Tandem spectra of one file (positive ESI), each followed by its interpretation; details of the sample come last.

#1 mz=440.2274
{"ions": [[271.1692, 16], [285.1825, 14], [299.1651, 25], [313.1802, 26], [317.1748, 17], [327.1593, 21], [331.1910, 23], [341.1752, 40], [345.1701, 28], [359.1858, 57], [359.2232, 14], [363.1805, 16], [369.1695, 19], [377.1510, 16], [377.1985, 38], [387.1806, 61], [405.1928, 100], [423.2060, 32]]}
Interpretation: Ion C22H34NO8+, likely [M+NH4]+ of C22H30O8; structure open. Confidence 0.92. RT 7.4 min.
Peak formulas, by exact mass: m/z 271.1692 C18H23O2+ | m/z 299.1651 C19H23O3+ | m/z 313.1802 C20H25O3+ | m/z 317.1748 C19H25O4+ | m/z 327.1593 C20H23O4+ | m/z 331.1910 C20H27O4+ | m/z 341.1752 C21H25O4+ loss of CH9NO4 | m/z 345.1701 C20H25O5+ loss of C2H9NO3 | m/z 359.1858 C21H27O5+ loss of CH7NO3 | m/z 363.1805 C20H27O6+ loss of C2H7NO2 | m/z 369.1695 C22H25O5+ loss of H9NO3 | m/z 387.1806 C22H27O6+ loss of 2 H2O + NH3

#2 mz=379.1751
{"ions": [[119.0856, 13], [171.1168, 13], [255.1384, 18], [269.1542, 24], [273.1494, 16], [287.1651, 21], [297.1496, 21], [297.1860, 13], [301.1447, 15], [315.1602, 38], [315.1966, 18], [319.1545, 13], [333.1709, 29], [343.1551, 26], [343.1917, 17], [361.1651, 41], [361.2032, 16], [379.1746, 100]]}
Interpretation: Ion C20H27O7+, likely [M+H]+ of C20H26O7; structure open. Confidence 0.90. RT 7.4 min.
Peak formulas, by exact mass: m/z 119.0856 C9H11+ | m/z 171.1168 C13H15+ | m/z 255.1384 C17H19O2+ | m/z 269.1542 C18H21O2+ | m/z 273.1494 C17H21O3+ | m/z 287.1651 C18H23O3+ loss of C2H4O4 | m/z 319.1545 C18H23O5+ loss of C2H4O2 | m/z 343.1551 C20H23O5+ loss of 2 H2O | m/z 361.1651 C20H25O6+ loss of H2O | m/z 379.1746 C20H27O7+ (precursor)

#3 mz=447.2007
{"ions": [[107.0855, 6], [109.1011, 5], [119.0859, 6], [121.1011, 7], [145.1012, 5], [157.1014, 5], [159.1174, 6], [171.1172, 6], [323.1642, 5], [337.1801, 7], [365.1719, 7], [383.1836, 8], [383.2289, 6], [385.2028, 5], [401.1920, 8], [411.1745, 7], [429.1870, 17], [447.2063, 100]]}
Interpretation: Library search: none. No formula scored well. Fragments with one fitting formula: 171.1172 C13H15+, 157.1014 C12H13+, 145.1012 C11H13+, 121.1011 C9H13+, 119.0859 C9H11+, 109.1011 C8H13+, 107.0855 C8H11+. RT 7.4 min.

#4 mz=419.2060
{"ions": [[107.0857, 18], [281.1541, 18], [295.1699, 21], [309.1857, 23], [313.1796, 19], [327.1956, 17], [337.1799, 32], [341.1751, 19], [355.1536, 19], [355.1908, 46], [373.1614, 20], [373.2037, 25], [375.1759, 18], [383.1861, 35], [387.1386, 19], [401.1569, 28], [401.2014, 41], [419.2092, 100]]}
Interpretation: Ion C23H31O7+, likely [M+H]+ of C23H30O7; structure open. Confidence 0.72. RT 7.4 min.
Peak formulas, by exact mass: m/z 107.0857 C8H11+ | m/z 281.1541 C19H21O2+ | m/z 295.1699 C20H23O2+ | m/z 309.1857 C21H25O2+ | m/z 313.1796 C20H25O3+ | m/z 327.1956 C21H27O3+ loss of C2H4O4 | m/z 337.1799 C22H25O3+ loss of CH6O4 | m/z 341.1751 C21H25O4+ loss of C2H6O3 | m/z 355.1536 C21H23O5+ loss of C2H8O2 | m/z 355.1908 C22H27O4+ loss of CH2O2 + H2O | m/z 383.1861 C23H27O5+ loss of 2 H2O | m/z 419.2092 C23H31O7+ (precursor)

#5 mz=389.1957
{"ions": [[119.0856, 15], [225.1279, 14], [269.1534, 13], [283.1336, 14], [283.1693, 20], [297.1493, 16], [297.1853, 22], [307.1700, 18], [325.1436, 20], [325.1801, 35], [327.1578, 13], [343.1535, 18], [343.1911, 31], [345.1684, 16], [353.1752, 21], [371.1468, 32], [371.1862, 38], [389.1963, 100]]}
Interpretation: Ion C22H29O6+, likely [M+H]+ of C22H28O6; structure open. Confidence 0.78. RT 7.4 min.
Peak formulas, by exact mass: m/z 119.0856 C9H11+ | m/z 225.1279 C16H17O+ | m/z 269.1534 C18H21O2+ | m/z 283.1336 C18H19O3+ | m/z 283.1693 C19H23O2+ | m/z 297.1493 C19H21O3+ loss of C3H8O3 | m/z 297.1853 C20H25O2+ loss of C2H4O4 | m/z 307.1700 C21H23O2+ loss of CH6O4 | m/z 325.1436 C20H21O4+ loss of C2H8O2 | m/z 325.1801 C21H25O3+ loss of CH2O2 + H2O | m/z 343.1535 C20H23O5+ loss of C2H6O | m/z 343.1911 C21H27O4+ loss of CH2O2 | m/z 353.1752 C22H25O4+ loss of 2 H2O | m/z 371.1862 C22H27O5+ loss of H2O | m/z 389.1963 C22H29O6+ (precursor)

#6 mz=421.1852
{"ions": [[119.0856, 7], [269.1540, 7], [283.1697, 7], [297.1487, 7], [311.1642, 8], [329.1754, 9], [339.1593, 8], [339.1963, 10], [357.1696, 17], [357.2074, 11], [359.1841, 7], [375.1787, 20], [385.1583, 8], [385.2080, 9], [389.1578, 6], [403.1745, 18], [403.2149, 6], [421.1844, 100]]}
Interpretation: Ion C22H29O8+, likely [M+H]+ of C22H28O8; structure open. Confidence 0.71. RT 7.4 min.
Peak formulas, by exact mass: m/z 119.0856 C9H11+ | m/z 269.1540 C18H21O2+ | m/z 283.1697 C19H23O2+ | m/z 297.1487 C19H21O3+ | m/z 311.1642 C20H23O3+ | m/z 329.1754 C20H25O4+ loss of C2H4O4 | m/z 339.1593 C21H23O4+ loss of CH6O4 | m/z 357.1696 C21H25O5+ loss of CH2O2 + H2O | m/z 403.1745 C22H27O7+ loss of H2O | m/z 421.1844 C22H29O8+ (precursor)

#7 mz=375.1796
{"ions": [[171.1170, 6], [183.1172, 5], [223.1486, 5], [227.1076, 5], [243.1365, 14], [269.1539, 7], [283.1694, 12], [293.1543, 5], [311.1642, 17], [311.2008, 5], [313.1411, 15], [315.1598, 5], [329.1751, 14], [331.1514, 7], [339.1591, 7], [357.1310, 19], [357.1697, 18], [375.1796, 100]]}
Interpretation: Composition C21H27O6+; not identified further. Confidence 1.00. RT 7.4 min.
Peak formulas, by exact mass: m/z 171.1170 C13H15+ | m/z 183.1172 C14H15+ | m/z 223.1486 C17H19+ | m/z 227.1076 C15H15O2+ | m/z 269.1539 C18H21O2+ | m/z 283.1694 C19H23O2+ loss of C2H4O4 | m/z 293.1543 C20H21O2+ loss of CH6O4 | m/z 311.1642 C20H23O3+ loss of CH2O2 + H2O | m/z 315.1598 C19H23O4+ loss of C2H4O2 | m/z 329.1751 C20H25O4+ loss of CH2O2 | m/z 339.1591 C21H23O4+ loss of 2 H2O | m/z 357.1697 C21H25O5+ loss of H2O | m/z 375.1796 C21H27O6+ (precursor)

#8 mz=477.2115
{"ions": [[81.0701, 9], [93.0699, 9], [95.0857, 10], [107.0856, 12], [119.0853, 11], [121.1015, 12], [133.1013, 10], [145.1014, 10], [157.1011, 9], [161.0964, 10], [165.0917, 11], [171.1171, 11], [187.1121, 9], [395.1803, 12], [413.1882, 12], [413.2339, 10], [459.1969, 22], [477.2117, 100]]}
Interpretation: Best ion formula, uncertain: C25H33O9+. Confidence 0.62. RT 7.4 min.
Peak formulas, by exact mass: m/z 81.0701 C6H9+ | m/z 93.0699 C7H9+ | m/z 95.0857 C7H11+ | m/z 107.0856 C8H11+ | m/z 119.0853 C9H11+ | m/z 121.1015 C9H13+ | m/z 133.1013 C10H13+ | m/z 145.1014 C11H13+ | m/z 157.1011 C12H13+ | m/z 161.0964 C11H13O+ | m/z 165.0917 C10H13O2+ | m/z 171.1171 C13H15+ | m/z 187.1121 C13H15O+ | m/z 477.2117 C25H33O9+ (precursor)

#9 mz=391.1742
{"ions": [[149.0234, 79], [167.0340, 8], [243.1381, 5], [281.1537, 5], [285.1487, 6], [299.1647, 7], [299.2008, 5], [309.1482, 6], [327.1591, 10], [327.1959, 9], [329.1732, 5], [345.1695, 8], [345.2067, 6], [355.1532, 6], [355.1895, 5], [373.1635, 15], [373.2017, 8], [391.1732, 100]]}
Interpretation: Ion C21H27O7+, likely [M+H]+ of C21H26O7; structure open. Confidence 0.80. RT 7.5 min.
Peak formulas, by exact mass: m/z 149.0234 C8H5O3+ | m/z 167.0340 C8H7O4+ | m/z 243.1381 C16H19O2+ | m/z 281.1537 C19H21O2+ | m/z 285.1487 C18H21O3+ | m/z 299.1647 C19H23O3+ loss of C2H4O4 | m/z 309.1482 C20H21O3+ loss of CH6O4 | m/z 327.1591 C20H23O4+ loss of CH2O2 + H2O | m/z 345.1695 C20H25O5+ loss of CH2O2 | m/z 355.1532 C21H23O5+ loss of 2 H2O | m/z 373.1635 C21H25O6+ loss of H2O | m/z 391.1732 C21H27O7+ (precursor)

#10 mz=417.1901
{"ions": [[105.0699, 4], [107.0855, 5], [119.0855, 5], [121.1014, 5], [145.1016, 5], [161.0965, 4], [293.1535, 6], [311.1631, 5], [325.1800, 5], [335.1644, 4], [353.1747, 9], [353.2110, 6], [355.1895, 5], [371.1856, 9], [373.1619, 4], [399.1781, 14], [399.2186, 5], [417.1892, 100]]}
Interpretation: Composition C23H29O7+; not identified further. A better scan would help confirm this. Confidence 0.97. RT 7.5 min.
Peak formulas, by exact mass: m/z 105.0699 C8H9+ | m/z 107.0855 C8H11+ | m/z 119.0855 C9H11+ | m/z 121.1014 C9H13+ | m/z 145.1016 C11H13+ | m/z 161.0965 C11H13O+ | m/z 293.1535 C20H21O2+ | m/z 325.1800 C21H25O3+ loss of C2H4O4 | m/z 335.1644 C22H23O3+ loss of CH6O4 | m/z 353.1747 C22H25O4+ loss of CH2O2 + H2O | m/z 355.1895 C22H27O4+ loss of CH2O3 | m/z 371.1856 C22H27O5+ loss of CH2O2 | m/z 417.1892 C23H29O7+ (precursor)

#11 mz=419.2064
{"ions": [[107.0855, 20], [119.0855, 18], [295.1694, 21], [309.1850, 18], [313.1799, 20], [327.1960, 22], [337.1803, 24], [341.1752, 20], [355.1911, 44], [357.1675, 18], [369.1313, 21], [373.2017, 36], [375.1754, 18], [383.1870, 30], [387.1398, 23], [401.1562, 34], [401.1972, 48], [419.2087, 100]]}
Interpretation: Composition C23H31O7+; not identified further. Confidence 0.99. RT 7.5 min.
Peak formulas, by exact mass: m/z 107.0855 C8H11+ | m/z 119.0855 C9H11+ | m/z 295.1694 C20H23O2+ | m/z 309.1850 C21H25O2+ | m/z 313.1799 C20H25O3+ | m/z 327.1960 C21H27O3+ loss of C2H4O4 | m/z 337.1803 C22H25O3+ loss of CH6O4 | m/z 341.1752 C21H25O4+ loss of C2H6O3 | m/z 355.1911 C22H27O4+ loss of CH2O2 + H2O | m/z 373.2017 C22H29O5+ loss of CH2O2 | m/z 419.2087 C23H31O7+ (precursor)

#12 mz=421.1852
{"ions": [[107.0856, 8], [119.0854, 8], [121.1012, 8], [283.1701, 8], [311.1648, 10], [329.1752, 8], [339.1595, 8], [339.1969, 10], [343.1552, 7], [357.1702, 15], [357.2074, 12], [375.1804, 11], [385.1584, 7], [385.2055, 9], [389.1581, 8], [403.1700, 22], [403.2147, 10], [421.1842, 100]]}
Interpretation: Ion C22H29O8+, likely [M+H]+ of C22H28O8; structure open. Confidence 0.85. RT 7.5 min.
Peak formulas, by exact mass: m/z 107.0856 C8H11+ | m/z 119.0854 C9H11+ | m/z 121.1012 C9H13+ | m/z 283.1701 C19H23O2+ | m/z 311.1648 C20H23O3+ | m/z 329.1752 C20H25O4+ loss of C2H4O4 | m/z 339.1595 C21H23O4+ loss of CH6O4 | m/z 357.1702 C21H25O5+ loss of CH2O2 + H2O | m/z 375.1804 C21H27O6+ loss of CH2O2 | m/z 421.1842 C22H29O8+ (precursor)
Ranked candidates for C22H28O8 [M+H]+: CC1CC12C(=O)C1=C(C(=O)C2O)C2(C)CCCC(C)(CC(=O)O)C2C(O)C1OC=O 0.10 | something else 0.90

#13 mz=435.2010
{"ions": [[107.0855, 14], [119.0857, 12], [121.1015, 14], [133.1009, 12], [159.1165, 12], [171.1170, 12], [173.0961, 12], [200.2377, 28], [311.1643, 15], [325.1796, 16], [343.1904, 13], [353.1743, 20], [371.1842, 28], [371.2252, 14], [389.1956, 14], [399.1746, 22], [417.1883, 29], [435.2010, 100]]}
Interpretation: Composition C23H31O8+; not identified further. Confidence 0.98. RT 7.6 min.
Peak formulas, by exact mass: m/z 107.0855 C8H11+ | m/z 119.0857 C9H11+ | m/z 121.1015 C9H13+ | m/z 133.1009 C10H13+ | m/z 159.1165 C12H15+ | m/z 171.1170 C13H15+ | m/z 173.0961 C12H13O+ | m/z 311.1643 C20H23O3+ | m/z 325.1796 C21H25O3+ | m/z 343.1904 C21H27O4+ loss of C2H4O4 | m/z 353.1743 C22H25O4+ loss of CH6O4 | m/z 371.1842 C22H27O5+ loss of CH2O2 + H2O | m/z 389.1956 C22H29O6+ loss of CH2O2 | m/z 435.2010 C23H31O8+ (precursor)

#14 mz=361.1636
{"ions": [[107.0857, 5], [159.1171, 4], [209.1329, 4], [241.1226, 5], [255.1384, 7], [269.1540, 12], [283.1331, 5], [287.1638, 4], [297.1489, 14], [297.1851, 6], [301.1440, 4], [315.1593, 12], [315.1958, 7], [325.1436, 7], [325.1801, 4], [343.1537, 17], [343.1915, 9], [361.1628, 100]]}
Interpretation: Ion C20H25O6+, likely [M+H]+ of C20H24O6; structure open. Confidence 0.87. RT 7.6 min.
Peak formulas, by exact mass: m/z 107.0857 C8H11+ | m/z 159.1171 C12H15+ | m/z 209.1329 C16H17+ | m/z 241.1226 C16H17O2+ | m/z 255.1384 C17H19O2+ | m/z 269.1540 C18H21O2+ loss of C2H4O4 | m/z 283.1331 C18H19O3+ loss of C2H6O3 | m/z 287.1638 C18H23O3+ loss of C2H2O3 | m/z 297.1489 C19H21O3+ loss of CH2O2 + H2O | m/z 301.1440 C18H21O4+ loss of C2H4O2 | m/z 315.1593 C19H23O4+ loss of CH2O2 | m/z 325.1436 C20H21O4+ loss of 2 H2O | m/z 343.1537 C20H23O5+ loss of H2O | m/z 361.1628 C20H25O6+ (precursor)

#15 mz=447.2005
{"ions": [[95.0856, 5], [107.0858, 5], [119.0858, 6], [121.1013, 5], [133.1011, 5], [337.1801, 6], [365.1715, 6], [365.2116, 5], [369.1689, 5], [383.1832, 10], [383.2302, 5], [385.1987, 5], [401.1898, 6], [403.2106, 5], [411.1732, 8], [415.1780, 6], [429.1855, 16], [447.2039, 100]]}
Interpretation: Composition C24H31O8+; not identified further. Confidence 0.93. RT 7.6 min.
Peak formulas, by exact mass: m/z 95.0856 C7H11+ | m/z 107.0858 C8H11+ | m/z 119.0858 C9H11+ | m/z 121.1013 C9H13+ | m/z 133.1011 C10H13+ | m/z 337.1801 C22H25O3+ | m/z 369.1689 C22H25O5+ loss of C2H6O3 | m/z 403.2106 C23H31O6+ loss of CO2 | m/z 447.2039 C24H31O8+ (precursor)

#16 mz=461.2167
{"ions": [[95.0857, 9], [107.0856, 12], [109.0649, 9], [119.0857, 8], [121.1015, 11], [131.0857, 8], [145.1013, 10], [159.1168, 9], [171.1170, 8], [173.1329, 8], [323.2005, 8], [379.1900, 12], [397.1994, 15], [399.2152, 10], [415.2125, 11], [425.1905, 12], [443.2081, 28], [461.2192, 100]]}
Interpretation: Ion C25H33O8+, likely [M+H]+ of C25H32O8; structure open. Confidence 0.83. RT 7.6 min.
Peak formulas, by exact mass: m/z 95.0857 C7H11+ | m/z 107.0856 C8H11+ | m/z 109.0649 C7H9O+ | m/z 119.0857 C9H11+ | m/z 121.1015 C9H13+ | m/z 131.0857 C10H11+ | m/z 145.1013 C11H13+ | m/z 159.1168 C12H15+ | m/z 171.1170 C13H15+ | m/z 173.1329 C13H17+ | m/z 323.2005 C22H27O2+ | m/z 379.1900 C24H27O4+ loss of CH6O4 | m/z 415.2125 C24H31O6+ loss of CH2O2 | m/z 461.2192 C25H33O8+ (precursor)

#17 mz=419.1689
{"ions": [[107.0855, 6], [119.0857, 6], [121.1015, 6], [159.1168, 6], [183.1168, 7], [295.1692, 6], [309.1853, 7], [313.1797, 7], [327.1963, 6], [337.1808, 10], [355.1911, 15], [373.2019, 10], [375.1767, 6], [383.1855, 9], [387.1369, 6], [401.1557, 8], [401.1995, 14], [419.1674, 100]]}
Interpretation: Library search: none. No formula scored well. Fragments with one fitting formula: 159.1168 C12H15+, 121.1015 C9H13+, 119.0857 C9H11+, 107.0855 C8H11+. RT 7.6 min.

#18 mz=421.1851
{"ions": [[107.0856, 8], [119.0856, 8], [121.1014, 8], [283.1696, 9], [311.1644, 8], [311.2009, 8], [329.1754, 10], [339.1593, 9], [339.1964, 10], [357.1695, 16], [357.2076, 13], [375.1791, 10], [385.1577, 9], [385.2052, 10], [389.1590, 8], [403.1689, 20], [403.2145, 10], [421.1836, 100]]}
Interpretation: Best ion formula, uncertain: C22H29O8+. Confidence 0.84. RT 7.6 min.
Peak formulas, by exact mass: m/z 107.0856 C8H11+ | m/z 119.0856 C9H11+ | m/z 121.1014 C9H13+ | m/z 283.1696 C19H23O2+ | m/z 311.1644 C20H23O3+ | m/z 329.1754 C20H25O4+ loss of C2H4O4 | m/z 339.1593 C21H23O4+ loss of CH6O4 | m/z 357.1695 C21H25O5+ loss of CH2O2 + H2O | m/z 375.1791 C21H27O6+ loss of CH2O2 | m/z 389.1590 C21H25O7+ loss of CH4O | m/z 421.1836 C22H29O8+ (precursor)
Ranked candidates for C22H28O8 [M+H]+: Castaneiolide, CCCCCC1CC2=C(C(=O)OC2=O)C(O)C(O)(CCCC)CC2=C1C(=O)OC2=O 0.12 | CC1CC12C(=O)C1=C(C(=O)C2O)C2(C)CCCC(C)(CC(=O)O)C2C(O)C1OC=O 0.04 | something else 0.84

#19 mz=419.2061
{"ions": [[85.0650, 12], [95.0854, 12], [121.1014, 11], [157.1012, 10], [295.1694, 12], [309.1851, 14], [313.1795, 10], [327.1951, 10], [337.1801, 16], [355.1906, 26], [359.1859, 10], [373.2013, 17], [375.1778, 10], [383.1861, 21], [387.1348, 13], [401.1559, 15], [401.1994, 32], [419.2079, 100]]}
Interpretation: Ion C23H31O7+, likely [M+H]+ of C23H30O7; structure open. Confidence 0.75. RT 7.6 min.
Peak formulas, by exact mass: m/z 85.0650 C5H9O+ | m/z 95.0854 C7H11+ | m/z 121.1014 C9H13+ | m/z 157.1012 C12H13+ | m/z 295.1694 C20H23O2+ | m/z 309.1851 C21H25O2+ | m/z 313.1795 C20H25O3+ | m/z 327.1951 C21H27O3+ loss of C2H4O4 | m/z 337.1801 C22H25O3+ loss of CH6O4 | m/z 355.1906 C22H27O4+ loss of CH2O2 + H2O | m/z 359.1859 C21H27O5+ loss of C2H4O2 | m/z 373.2013 C22H29O5+ loss of CH2O2 | m/z 383.1861 C23H27O5+ loss of 2 H2O | m/z 419.2079 C23H31O7+ (precursor)

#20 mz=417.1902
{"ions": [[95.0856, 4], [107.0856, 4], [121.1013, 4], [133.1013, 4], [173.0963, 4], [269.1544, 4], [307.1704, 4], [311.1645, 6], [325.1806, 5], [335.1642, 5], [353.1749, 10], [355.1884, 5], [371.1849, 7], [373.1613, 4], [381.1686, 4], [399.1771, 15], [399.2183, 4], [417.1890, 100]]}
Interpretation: Best ion formula, uncertain: C23H29O7+. A better scan would help confirm this. Confidence 0.88. RT 7.6 min.
Peak formulas, by exact mass: m/z 95.0856 C7H11+ | m/z 107.0856 C8H11+ | m/z 121.1013 C9H13+ | m/z 133.1013 C10H13+ | m/z 173.0963 C12H13O+ | m/z 269.1544 C18H21O2+ | m/z 311.1645 C20H23O3+ | m/z 325.1806 C21H25O3+ loss of C2H4O4 | m/z 335.1642 C22H23O3+ loss of CH6O4 | m/z 353.1749 C22H25O4+ loss of CH2O2 + H2O | m/z 371.1849 C22H27O5+ loss of CH2O2 | m/z 381.1686 C23H25O5+ loss of 2 H2O | m/z 417.1890 C23H29O7+ (precursor)

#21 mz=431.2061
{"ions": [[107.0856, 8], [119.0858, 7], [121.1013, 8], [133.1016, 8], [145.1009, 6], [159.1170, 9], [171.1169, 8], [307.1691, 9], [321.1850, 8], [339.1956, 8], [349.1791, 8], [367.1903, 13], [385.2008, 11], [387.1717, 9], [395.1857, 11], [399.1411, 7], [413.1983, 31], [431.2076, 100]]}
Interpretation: Ion C24H31O7+, likely [M+H]+ of C24H30O7; structure open. A better scan would help confirm this. Confidence 0.77. RT 7.7 min.
Peak formulas, by exact mass: m/z 107.0856 C8H11+ | m/z 119.0858 C9H11+ | m/z 121.1013 C9H13+ | m/z 133.1016 C10H13+ | m/z 145.1009 C11H13+ | m/z 159.1170 C12H15+ | m/z 171.1169 C13H15+ | m/z 307.1691 C21H23O2+ | m/z 321.1850 C22H25O2+ | m/z 339.1956 C22H27O3+ loss of C2H4O4 | m/z 349.1791 C23H25O3+ loss of CH6O4 | m/z 367.1903 C23H27O4+ loss of CH2O2 + H2O | m/z 385.2008 C23H29O5+ loss of CH2O2 | m/z 395.1857 C24H27O5+ loss of 2 H2O | m/z 431.2076 C24H31O7+ (precursor)
Ranked candidates for C24H30O7 [M+H]+: Terretonin C, C=C1CC2(O)C3(C)CCC(=O)C(C)(C)C3=C(O)C(=O)C2(C)C2C(=O)OC(C)C(=O)C12C 0.08 | CC1OC2OC(=O)C3(C)CC4=C(CO)C5=C(CCC4(C)C(C1=O)C23)C(C)(C)OC(=O)C5 0.05 | CC1OC2OC(=O)C3(C)CC4C(C)C5=C(CC(=O)C4(C)C(C1=O)C23)C(C)(C)OC(=O)C5 (in silico) 0.04 | something else 0.83

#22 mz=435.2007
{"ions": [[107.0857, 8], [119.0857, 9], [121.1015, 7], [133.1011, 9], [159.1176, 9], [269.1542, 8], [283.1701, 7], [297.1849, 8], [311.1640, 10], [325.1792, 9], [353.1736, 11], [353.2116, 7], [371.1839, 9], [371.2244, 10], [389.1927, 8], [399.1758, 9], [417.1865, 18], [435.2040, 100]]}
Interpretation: Best ion formula, uncertain: C23H31O8+. Confidence 0.69. RT 7.8 min.
Peak formulas, by exact mass: m/z 107.0857 C8H11+ | m/z 119.0857 C9H11+ | m/z 121.1015 C9H13+ | m/z 133.1011 C10H13+ | m/z 159.1176 C12H15+ | m/z 269.1542 C18H21O2+ | m/z 283.1701 C19H23O2+ | m/z 297.1849 C20H25O2+ | m/z 311.1640 C20H23O3+ | m/z 325.1792 C21H25O3+ | m/z 435.2040 C23H31O8+ (precursor)

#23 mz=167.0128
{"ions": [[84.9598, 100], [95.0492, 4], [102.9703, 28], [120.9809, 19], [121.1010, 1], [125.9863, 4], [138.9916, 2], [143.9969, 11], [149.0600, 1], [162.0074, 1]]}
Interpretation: Reads as inorganic or metal-containing ion. Confidence 0.80. RT 7.8 min.

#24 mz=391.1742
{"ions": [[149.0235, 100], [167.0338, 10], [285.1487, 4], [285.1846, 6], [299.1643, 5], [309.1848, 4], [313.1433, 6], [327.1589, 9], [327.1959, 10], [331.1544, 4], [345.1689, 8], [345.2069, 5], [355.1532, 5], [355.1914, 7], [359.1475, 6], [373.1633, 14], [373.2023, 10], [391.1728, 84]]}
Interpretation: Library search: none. Ranked ion formulas (unconfirmed): C21H27O7+ (score 0.73, explains 75%). If right, neutral C21H26O7, [M+H]+. If C21H27O7+: fragment formulas: 355.1532 C21H23O5+, 345.1689 C20H25O5+, 331.1544 C19H23O5+, 327.1589 C20H23O4+, 313.1433 C19H21O4+, 299.1643 C19H23O3+, 285.1846 C19H25O2+, 285.1487 C18H21O3+, 167.0338 C8H7O4+, 149.0235 C8H5O3+. Mass differences fit H2O to 373.1633. RT 7.8 min.

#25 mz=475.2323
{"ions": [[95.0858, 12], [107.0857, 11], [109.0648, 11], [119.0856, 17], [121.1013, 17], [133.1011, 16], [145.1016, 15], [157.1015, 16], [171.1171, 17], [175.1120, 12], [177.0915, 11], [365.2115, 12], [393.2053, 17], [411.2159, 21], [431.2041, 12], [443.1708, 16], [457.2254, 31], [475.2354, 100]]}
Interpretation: Composition C26H35O8+; not identified further. Confidence 0.95. RT 7.8 min.
Peak formulas, by exact mass: m/z 95.0858 C7H11+ | m/z 107.0857 C8H11+ | m/z 109.0648 C7H9O+ | m/z 119.0856 C9H11+ | m/z 121.1013 C9H13+ | m/z 133.1011 C10H13+ | m/z 145.1016 C11H13+ | m/z 157.1015 C12H13+ | m/z 171.1171 C13H15+ | m/z 175.1120 C12H15O+ | m/z 177.0915 C11H13O2+ | m/z 365.2115 C24H29O3+ | m/z 393.2053 C25H29O4+ loss of CH6O4 | m/z 411.2159 C25H31O5+ loss of CH2O2 + H2O | m/z 475.2354 C26H35O8+ (precursor)
Ranked candidates for C26H34O8 [M+H]+: Terretonin D, C=C1CC2C3(C)CCC(=O)C(C)(C)C3C(=O)C(O)C2(C)C2C(=O)OC(C)(C(=O)OC)C(=O)C12C 0.23 | Terreustoxin E, C=C1CC2C3(C)CCC(=O)C(C)(C)C3C(=O)C(O)C2(C)C2(C(=O)OC)C(=O)C(C)OC(=O)C12C 0.16 | Picrasin A, COC1=CC(C)C2CC3OC(=O)CC4C(C)(C(=O)C5COC(=O)C5)CC(O)C(C2(C)C1=O)C34C 0.11 | something else 0.50

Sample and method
Source given for the study: environmental samples
Mass spectrometer: Q Exactive
Method: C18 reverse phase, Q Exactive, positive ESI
Extract: solid phase extraction (PPL), methanol
Material: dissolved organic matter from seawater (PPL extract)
Dataset: Lab ETNP 2017 and 2018
